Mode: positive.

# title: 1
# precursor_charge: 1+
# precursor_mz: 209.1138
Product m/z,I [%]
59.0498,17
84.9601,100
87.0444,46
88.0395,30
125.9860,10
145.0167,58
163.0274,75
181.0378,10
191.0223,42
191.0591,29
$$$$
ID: Tentative composition C10H18NaO3+. The call may need more than this one scan. Some main peaks are unassigned, so the spectrum may be mixed. RT = 78 s

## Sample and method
Listed for the study as a whole: Bacteria, Fungi
Acquired on: Q Exactive Plus
Material: building material coupon swab
Setting: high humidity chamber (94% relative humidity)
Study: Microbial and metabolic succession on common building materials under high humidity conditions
